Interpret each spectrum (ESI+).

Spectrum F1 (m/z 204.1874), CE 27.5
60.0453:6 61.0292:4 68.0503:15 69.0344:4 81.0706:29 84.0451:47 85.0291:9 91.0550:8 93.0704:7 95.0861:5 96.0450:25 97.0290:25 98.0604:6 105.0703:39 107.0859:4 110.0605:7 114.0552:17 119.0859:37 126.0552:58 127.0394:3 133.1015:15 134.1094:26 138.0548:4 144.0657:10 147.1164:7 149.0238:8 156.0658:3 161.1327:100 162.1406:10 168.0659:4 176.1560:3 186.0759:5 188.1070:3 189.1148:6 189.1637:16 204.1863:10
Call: Fragments with one fitting formula: 161.1327 C12H17+, 133.1015 C10H13+.

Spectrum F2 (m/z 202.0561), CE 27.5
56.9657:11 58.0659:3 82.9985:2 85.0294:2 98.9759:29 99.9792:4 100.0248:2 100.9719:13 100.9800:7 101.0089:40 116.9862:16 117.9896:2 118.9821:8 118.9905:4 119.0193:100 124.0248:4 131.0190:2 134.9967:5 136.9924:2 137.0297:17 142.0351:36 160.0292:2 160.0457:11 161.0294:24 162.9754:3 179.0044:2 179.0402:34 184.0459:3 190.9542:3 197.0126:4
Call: Neutral losses: C2H2O to 160.0457, C2H4O2 to 142.0351.

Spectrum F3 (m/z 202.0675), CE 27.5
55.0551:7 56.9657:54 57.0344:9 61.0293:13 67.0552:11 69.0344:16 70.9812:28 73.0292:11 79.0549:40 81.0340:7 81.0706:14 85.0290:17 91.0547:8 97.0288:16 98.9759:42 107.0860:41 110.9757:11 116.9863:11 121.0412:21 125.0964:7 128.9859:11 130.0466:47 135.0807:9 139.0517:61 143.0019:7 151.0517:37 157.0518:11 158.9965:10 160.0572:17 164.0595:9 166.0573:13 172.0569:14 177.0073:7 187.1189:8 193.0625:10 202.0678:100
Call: Neutral losses: CH2O to 172.0569, C2H2O to 160.0572. Fragments with one fitting formula: 125.0964 C8H13O+, 91.0547 C7H7+.

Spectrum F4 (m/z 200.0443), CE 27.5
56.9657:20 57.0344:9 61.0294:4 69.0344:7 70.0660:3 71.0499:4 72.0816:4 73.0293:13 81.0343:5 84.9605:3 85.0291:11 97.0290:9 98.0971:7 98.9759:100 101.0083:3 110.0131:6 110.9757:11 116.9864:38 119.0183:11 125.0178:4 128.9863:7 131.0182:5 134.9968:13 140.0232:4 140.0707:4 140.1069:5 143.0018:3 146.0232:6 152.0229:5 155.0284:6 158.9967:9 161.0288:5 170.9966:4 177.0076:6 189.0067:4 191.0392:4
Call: Reads as calcium adduct ion (CaC4H13N2O3Na+).

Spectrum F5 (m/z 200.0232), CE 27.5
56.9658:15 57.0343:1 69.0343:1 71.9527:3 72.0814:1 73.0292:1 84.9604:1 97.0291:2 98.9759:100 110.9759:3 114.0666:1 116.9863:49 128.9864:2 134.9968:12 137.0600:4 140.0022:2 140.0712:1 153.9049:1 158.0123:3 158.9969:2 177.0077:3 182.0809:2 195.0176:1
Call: Likely inorganic or metal-containing ion.

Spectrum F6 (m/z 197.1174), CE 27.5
55.0550:5[C4H7+ (loss of C7H10O3)] 67.0550:8[C5H7+ (loss of C6H10O3)] 69.0341:4[C4H5O+ (loss of C7H12O2)] 70.9586:5 79.0551:7[C6H7+ (loss of C5H10O3)] 81.0706:14[C6H9+ (loss of C5H8O3)] 91.0548:19[C7H7+ (loss of C4H10O3)] 93.0705:22[C7H9+ (loss of C4H8O3)] 95.0498:7[C6H7O+ (loss of C5H10O2)] 95.0861:9[C7H11+ (loss of C4H6O3)] 97.0652:5[C6H9O+ (loss of C5H8O2)] 105.0704:33[C8H9+ (loss of C3H8O3)] 107.0860:100[C8H11+ (loss of C3H6O3)] 109.0654:8[C7H9O+ (loss of C4H8O2)] 109.1016:8[C8H13+ (loss of C3H4O3)] 119.0859:20[C9H11+ (loss of C2H6O3)] 121.0649:4[C8H9O+ (loss of C3H8O2)] 121.1015:15[C9H13+ (loss of C2H4O3)] 125.0599:9[C7H9O2+ (loss of C4H8O)] 127.0390:4[C6H7O3+ (loss of C5H10)] 132.9584:9 133.1014:67[C10H13+ (loss of CH2O2 + H2O)] 135.1172:7[C10H15+ (loss of CH2O3)] 137.0595:11[C8H9O2+ (loss of C3H8O)] 137.0963:17[C9H13O+ (loss of C2H4O2)] 139.0751:5[C8H11O2+ (loss of C3H6O)] 149.0962:7[C10H13O+ (loss of CH4O2)] 150.9690:9 151.0752:5[C9H11O2+ (loss of C2H6O)] 151.1119:16[C10H15O+ (loss of CH2O2)] 155.9740:5 161.0962:17[C11H13O+ (loss of 2 H2O)] 167.1069:23[C10H15O2+ (loss of CH2O)] 173.9853:8 179.1068:48[C11H15O2+ (loss of H2O)] 197.1172:47[C11H17O3+ precursor]
Call: [M+H]+ of C11H16O3, probably Loliolide, CC1(C)CC(O)CC2(C)OC(=O)C=C12.
Chance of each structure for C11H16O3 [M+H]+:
- Loliolide, CC1(C)CC(O)CC2(C)OC(=O)C=C12 0.72
- CC1C2CC(C1CO)C1C(=O)OCC21 0.05
- none of these 0.23

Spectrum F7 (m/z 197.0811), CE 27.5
55.0187:3 65.0394:2 67.0551:4 70.9586:2 73.0292:21[C3H5O2+ (loss of C7H8O2)] 79.0549:1 81.0705:2 91.0548:5[C7H7+ (loss of C3H6O4)] 93.0705:2 95.0497:2 95.0862:1 105.0703:3 107.0860:8[C8H11+ (loss of C2H2O4)] 108.0211:2 109.0656:2 110.0367:2 111.0445:2 111.9848:2 119.0497:2 125.0600:17[C7H9O2+ (loss of C3H4O2)] 132.9584:3 133.1013:6 135.1172:2 137.0598:5[C8H9O2+ (loss of C2H4O2)] 137.0966:2 141.0546:2 149.0599:3 150.9692:4 151.0392:100[C8H7O3+ (loss of C2H6O)] 151.0744:4 155.9742:2 161.0965:2 173.9851:4 179.0705:19[C10H11O3+ (loss of H2O)] 179.1062:4 197.0811:5[C10H13O4+ precursor]
Call: Tentatively beta-Hydroxypropiovanillone, COc1cc(C(=O)CCO)ccc1O (C10H12O4, [M+H]+). Likely class: Organooxygen compounds.
Chance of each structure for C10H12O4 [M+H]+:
- beta-Hydroxypropiovanillone, COc1cc(C(=O)CCO)ccc1O 0.61
- none of these 0.39

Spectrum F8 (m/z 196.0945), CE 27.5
56.9657:2 68.0477:1[C2H7NNa+ (loss of C6H8O3)] 69.0345:1[C4H5O+ (loss of C4H10NNaO2)] 72.0815:4[C4H10N+ (loss of C4H5NaO3)] 73.0288:1[C3H5O2+ (loss of C5H10NNaO)] 80.0476:1[C3H7NNa+ (loss of C5H8O3)] 85.0288:1[C4H5O2+ (loss of C4H10NNaO)] 98.9760:2 102.0917:1[C5H12NO+ (loss of C3H3NaO2)] 124.0373:1[C4H7NNaO2+ (loss of C4H8O)] 124.0733:2[C5H11NNaO+ (loss of C3H4O2)] 131.9617:1 184.0488:1 196.0946:100[C8H15NNaO3+ precursor]
Call: C8H15NNaO3+; most likely C8H15NO3 as [M+Na]+. No structure assigned.

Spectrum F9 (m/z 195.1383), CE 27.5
55.0551:13[C4H7+ (loss of C8H12O2)] 56.9657:17 67.0551:24[C5H7+ (loss of C7H12O2)] 69.0457:6 69.0708:16[C5H9+ (loss of C7H10O2)] 79.0550:25[C6H7+ (loss of C6H12O2)] 81.0706:51[C6H9+ (loss of C6H10O2)] 83.0499:7[C5H7O+ (loss of C7H12O)] 91.0548:17[C7H7+ (loss of C5H12O2)] 93.0705:32[C7H9+ (loss of C5H10O2)] 95.0498:7[C6H7O+ (loss of C6H12O)] 95.0861:24[C7H11+ (loss of C5H8O2)] 97.0657:6[C6H9O+ (loss of C6H10O)] 105.0702:8[C8H9+ (loss of C4H10O2)] 107.0494:8[C7H7O+ (loss of C5H12O)] 107.0860:19[C8H11+ (loss of C4H8O2)] 110.0718:20 111.1173:7[C8H15+ (loss of C4H4O2)] 117.0339:9 117.0700:7[C9H9+ (loss of C3H10O2)] 121.0651:6[C8H9O+ (loss of C4H10O)] 121.1013:13[C9H13+ (loss of C3H6O2)] 131.0860:8[C10H11+ (loss of C2H8O2)] 133.1013:10[C10H13+ (loss of C2H6O2)] 135.0806:6[C9H11O+ (loss of C3H8O)] 135.1170:21[C10H15+ (loss of C2H4O2)] 138.0663:100 145.0286:14 149.0596:6 149.1328:12[C11H17+ (loss of CH2O2)] 159.1171:10[C12H15+ (loss of 2 H2O)] 163.0394:6 165.0699:6 177.0546:18 177.1277:9[C12H17O+ (loss of H2O)] 195.1355:10
Call: Composition C12H19O2+; not identified further.

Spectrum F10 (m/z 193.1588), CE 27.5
55.0551:35[C4H7+ (loss of C9H14O)] 57.0706:7[C4H9+ (loss of C9H12O)] 67.0551:54[C5H7+ (loss of C8H14O)] 69.0342:5[C4H5O+ (loss of C9H16)] 69.0707:20[C5H9+ (loss of C8H12O)] 79.0549:24[C6H7+ (loss of C7H14O)] 81.0342:32[C5H5O+ (loss of C8H16)] 81.0706:38[C6H9+ (loss of C7H12O)] 83.0498:14[C5H7O+ (loss of C8H14)] 83.0861:13[C6H11+ (loss of C7H10O)] 85.0654:30[C5H9O+ (loss of C8H12)] 91.0548:22[C7H7+ (loss of C6H14O)] 93.0705:46[C7H9+ (loss of C6H12O)] 95.0498:23[C6H7O+ (loss of C7H14)] 95.0861:44[C7H11+ (loss of C6H10O)] 99.0809:54[C6H11O+ (loss of C7H10)] 105.0703:30[C8H9+ (loss of C5H12O)] 107.0860:52[C8H11+ (loss of C5H10O)] 109.0653:16[C7H9O+ (loss of C6H12)] 109.1016:100[C8H13+ (loss of C5H8O)] 111.0810:8[C7H11O+ (loss of C6H10)] 119.0858:46[C9H11+ (loss of C4H10O)] 121.1016:22[C9H13+ (loss of C4H8O)] 123.0808:22[C8H11O+ (loss of C5H10)] 123.1173:13[C9H15+ (loss of C4H6O)] 133.0651:10 133.1013:47[C10H13+ (loss of C3H8O)] 135.1169:67[C10H15+ (loss of C3H6O)] 137.0963:44[C9H13O+ (loss of C4H8)] 147.1167:8[C11H15+ (loss of C2H6O)] 149.1328:8[C11H17+ (loss of C2H4O)] 151.1118:12[C10H15O+ (loss of C3H6)] 151.1479:7[C11H19+ (loss of C2H2O)] 161.0598:8 175.1483:33[C13H19+ (loss of H2O)] 193.1588:92[C13H21O+ precursor]
Call: C13H21O+; most likely C13H20O as [M+H]+. No structure assigned.
Chance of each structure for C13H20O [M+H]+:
- Ionone, CC(=O)C=CC1C(C)=CCCC1(C)C 0.13
- pseudoionone, CC(=O)C=CC=C(C)CCC=C(C)C 0.13
- Edulan II, CC1CC=C2C(C)(C)CC=CC2(C)O1 0.03
- none of these 0.71

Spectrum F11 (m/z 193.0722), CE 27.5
55.0550:1 56.9657:4 67.0549:1 68.0502:5[C4H6N+ (loss of C4H3N3O2)] 69.0342:2[C4H5O+ (loss of C4H4N4O)] 70.0659:3 79.0298:8[C4H3N2+ (loss of C4H6N2O2)] 79.0551:2[C6H7+ (loss of C2H2N4O2)] 81.0454:17[C4H5N2+ (loss of C4H4N2O2)] 81.0707:2[C6H9+ (loss of C2N4O2)] 91.0546:3 93.0703:1 95.0495:1 97.0289:1 98.9759:4 105.0703:8 107.0244:3[C5H3N2O+ (loss of C3H6N2O)] 107.0860:1 109.0651:1 116.9860:2 119.0859:2 120.0558:3[C6H6N3+ (loss of C2H3NO2)] 122.0717:7[C6H8N3+ (loss of C2HNO2)] 133.0283:2 133.0649:5 133.1012:1 137.0597:2 140.0820:12 148.0506:4[C7H6N3O+ (loss of CH3NO)] 150.0660:1 161.0593:4 166.0613:42[C7H8N3O2+ (loss of HCN)] 168.0770:2 175.1483:1 178.0262:2 193.0721:100[C8H9N4O2+ precursor]
Call: C8H9N4O2+; most likely C8H8N4O2 as [M+H]+. No structure assigned.

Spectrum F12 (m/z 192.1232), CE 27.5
55.0552:15[C4H7+ (loss of C4H11NO4)] 56.0503:3 56.9657:11 57.0344:27[C3H5O+ (loss of C5H13NO3)] 58.0296:3 69.0342:6[C4H5O+ (loss of C4H13NO3)] 70.0660:11[C4H8N+ (loss of C4H10O4)] 71.0497:3[C4H7O+ (loss of C4H11NO3)] 71.0735:3 72.0815:5[C4H10N+ (loss of C4H8O4)] 83.0499:62[C5H7O+ (loss of C3H11NO3)] 84.0815:31[C5H10N+ (loss of C3H8O4)] 85.0291:3[C4H5O2+ (loss of C4H13NO2)] 85.0656:3[C5H9O+ (loss of C3H9NO3)] 85.0893:3 86.0970:4[C5H12N+ (loss of C3H6O4)] 87.0446:4[C4H7O2+ (loss of C4H11NO2)] 88.0764:7[C4H10NO+ (loss of C4H8O3)] 96.0814:18[C6H10N+ (loss of C2H8O4)] 98.0971:10[C6H12N+ (loss of C2H6O4)] 98.9761:9 101.0603:50[C5H9O2+ (loss of C3H9NO2)] 102.0554:4[C4H8NO2+ (loss of C4H10O2)] 102.0920:11[C5H12NO+ (loss of C3H6O3)] 111.0444:4[C6H7O2+ (loss of C2H11NO2)] 114.0918:84[C6H12NO+ (loss of C2H6O3)] 124.0763:3 128.1073:31[C7H14NO+ (loss of CH2O2 + H2O)] 129.0547:10[C6H9O3+ (loss of C2H9NO)] 142.0866:6[C7H12NO2+ (loss of CH6O2)] 143.0701:3 146.1176:7[C7H16NO2+ (loss of CH2O2)] 156.1020:4[C8H14NO2+ (loss of 2 H2O)] 160.0971:42[C7H14NO3+ (loss of CH4O)] 174.1127:42[C8H16NO3+ (loss of H2O)] 192.1232:100[C8H18NO4+ precursor]
Call: C8H18NO4+; most likely C8H17NO4 as [M+H]+. No structure assigned.

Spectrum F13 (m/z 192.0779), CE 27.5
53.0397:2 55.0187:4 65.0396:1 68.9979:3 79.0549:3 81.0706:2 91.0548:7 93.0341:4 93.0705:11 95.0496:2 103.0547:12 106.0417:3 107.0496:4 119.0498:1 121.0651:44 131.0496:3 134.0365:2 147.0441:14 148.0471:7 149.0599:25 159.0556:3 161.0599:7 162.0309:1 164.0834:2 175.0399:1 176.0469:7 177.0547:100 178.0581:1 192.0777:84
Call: Fragments with one fitting formula: 121.0651 C8H9O+, 103.0547 C8H7+, 93.0705 C7H9+, 91.0548 C7H7+.

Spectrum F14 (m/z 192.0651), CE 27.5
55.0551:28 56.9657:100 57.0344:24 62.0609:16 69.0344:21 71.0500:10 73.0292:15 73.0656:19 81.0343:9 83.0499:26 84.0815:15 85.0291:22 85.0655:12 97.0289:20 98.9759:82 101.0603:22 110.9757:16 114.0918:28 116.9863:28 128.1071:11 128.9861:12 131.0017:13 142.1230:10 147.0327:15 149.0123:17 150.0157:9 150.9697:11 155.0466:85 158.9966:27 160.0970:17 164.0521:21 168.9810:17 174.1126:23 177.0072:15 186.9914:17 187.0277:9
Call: Fragments with one fitting formula: 114.0918 C6H12NO+, 97.0289 C5H5O2+.

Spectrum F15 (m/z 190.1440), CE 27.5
53.0395:29[C4H5+ (loss of C5H15NO3)] 55.0552:13[C4H7+ (loss of C5H13NO3)] 56.0504:3 56.9657:9 57.0342:4 58.0660:2 67.0547:3 69.0342:2 69.0706:4 70.0658:5[C4H8N+ (loss of C5H12O3)] 71.0500:21[C4H7O+ (loss of C5H13NO2)] 81.0342:7[C5H5O+ (loss of C4H15NO2)] 84.0815:39[C5H10N+ (loss of C4H10O3)] 85.0290:3 85.0655:98[C5H9O+ (loss of C4H11NO2)] 85.0893:2 95.0859:2 98.0970:32[C6H12N+ (loss of C3H8O3)] 98.9758:5 99.0450:2 103.0759:36[C5H11O2+ (loss of C4H9NO)] 108.0802:2 109.1015:4[C8H13+ (loss of CH7NO3)] 110.9754:2 112.0761:4[C6H10NO+ (loss of C3H10O2)] 113.0602:38[C6H9O2+ (loss of C3H11NO)] 116.1074:100[C6H14NO+ (loss of C3H6O2)] 116.9864:2 121.0286:3 126.0915:12[C7H12NO+ (loss of C2H8O2)] 131.0706:13[C6H11O3+ (loss of C3H9N)] 145.0861:28[C7H13O3+ (loss of C2H7N)] 154.1225:3 158.1178:97[C8H16NO2+ (loss of CH4O)] 172.1334:4 190.1440:49[C9H20NO3+ precursor]
Call: C9H20NO3+; most likely C9H19NO3 as [M+H]+. No structure assigned.

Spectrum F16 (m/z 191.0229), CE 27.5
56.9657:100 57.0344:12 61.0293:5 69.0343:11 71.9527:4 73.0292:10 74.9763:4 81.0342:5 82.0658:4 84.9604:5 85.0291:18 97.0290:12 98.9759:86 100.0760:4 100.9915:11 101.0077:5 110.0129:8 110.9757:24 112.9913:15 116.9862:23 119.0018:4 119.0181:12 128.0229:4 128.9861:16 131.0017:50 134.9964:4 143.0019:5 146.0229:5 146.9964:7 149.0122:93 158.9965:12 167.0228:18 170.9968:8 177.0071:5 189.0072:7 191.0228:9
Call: Reads as calcium adduct ion (CaC5H11O5+).

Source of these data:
Source given for the study: Amorpha fruticosa
Acquired on: Q Exactive
Project: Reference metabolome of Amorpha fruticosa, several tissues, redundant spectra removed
